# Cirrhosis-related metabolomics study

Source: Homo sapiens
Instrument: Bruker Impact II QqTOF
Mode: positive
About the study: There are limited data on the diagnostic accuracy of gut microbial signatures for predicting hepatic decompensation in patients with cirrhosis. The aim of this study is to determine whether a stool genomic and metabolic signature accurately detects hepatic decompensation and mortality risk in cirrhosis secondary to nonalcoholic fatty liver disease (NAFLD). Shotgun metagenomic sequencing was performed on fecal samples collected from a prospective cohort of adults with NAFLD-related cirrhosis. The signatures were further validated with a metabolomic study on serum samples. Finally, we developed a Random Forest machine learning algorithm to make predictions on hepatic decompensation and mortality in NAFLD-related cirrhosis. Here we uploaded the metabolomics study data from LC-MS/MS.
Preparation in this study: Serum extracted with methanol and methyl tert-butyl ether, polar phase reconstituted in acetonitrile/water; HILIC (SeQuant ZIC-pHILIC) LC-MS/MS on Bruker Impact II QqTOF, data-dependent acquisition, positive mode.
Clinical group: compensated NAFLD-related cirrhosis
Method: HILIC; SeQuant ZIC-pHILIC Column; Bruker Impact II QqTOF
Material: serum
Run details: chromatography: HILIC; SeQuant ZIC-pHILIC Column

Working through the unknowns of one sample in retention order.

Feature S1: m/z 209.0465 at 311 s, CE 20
{87.0441, 100} "C4H7O2+"|{105.0010, 53} "C3H5O2S+"|{119.0171, 20} "C4H7O2S+ (loss of C3H6O3)"
C7H13O5S+; most likely C7H12O5S as [M+H]+. No structure assigned.
Candidates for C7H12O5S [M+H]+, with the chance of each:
  COC(=O)CCS(=O)CCC(=O)O (in silico) 0.20
  other 0.80

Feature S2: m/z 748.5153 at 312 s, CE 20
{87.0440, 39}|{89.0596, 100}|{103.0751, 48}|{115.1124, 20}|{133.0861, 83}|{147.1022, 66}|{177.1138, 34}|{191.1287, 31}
Small ions: 89.0596 C4H9O2+, 87.0440 C4H7O2+. Possible markers: 89.0596 (polyethylene glycol unit). Ranked ion formulas (unconfirmed): C39H75NO10P+, score 0.23. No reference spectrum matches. The spectrum may be mixed.

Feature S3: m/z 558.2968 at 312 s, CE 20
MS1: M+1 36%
{329.2151, 23}|{347.2207, 100} "C21H31O4+"
The ion is C27H44NO11+. A better scan would help confirm this.

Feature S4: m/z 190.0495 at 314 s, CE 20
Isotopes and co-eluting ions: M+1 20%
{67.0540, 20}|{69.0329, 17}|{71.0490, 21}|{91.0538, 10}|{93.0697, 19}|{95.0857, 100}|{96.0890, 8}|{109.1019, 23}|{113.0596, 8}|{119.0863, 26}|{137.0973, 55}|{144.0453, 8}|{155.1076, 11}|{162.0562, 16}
The ion is C10H8NO3+. A better scan would help confirm this. Some main peaks are unassigned, so the spectrum may be mixed.

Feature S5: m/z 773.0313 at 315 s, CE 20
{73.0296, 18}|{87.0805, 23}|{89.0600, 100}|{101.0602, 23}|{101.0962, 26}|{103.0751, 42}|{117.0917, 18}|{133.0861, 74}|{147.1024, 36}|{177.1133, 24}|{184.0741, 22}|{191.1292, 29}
Small ions: 89.0600 C4H9O2+, 73.0296 C3H5O2+. Possible markers: 89.0600 (polyethylene glycol unit). No formula scored well. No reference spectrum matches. The spectrum may be mixed.

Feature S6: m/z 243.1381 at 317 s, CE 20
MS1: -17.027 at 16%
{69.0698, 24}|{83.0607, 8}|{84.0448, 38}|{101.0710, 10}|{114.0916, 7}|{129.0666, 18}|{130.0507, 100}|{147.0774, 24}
Small ions: 69.0698 C5H9+. No formula scored well. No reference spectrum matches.

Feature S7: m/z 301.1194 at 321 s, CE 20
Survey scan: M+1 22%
{113.0595, 58} "C6H9O2+"|{255.1126, 100} "C15H15N2O2+ (loss of CH2O2)"
Ion formula probably C16H17N2O4+.

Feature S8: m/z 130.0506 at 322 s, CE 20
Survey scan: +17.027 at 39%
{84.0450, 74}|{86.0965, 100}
Ion formula probably C5H8NO3+. Some main peaks are unassigned, so the spectrum may be mixed.
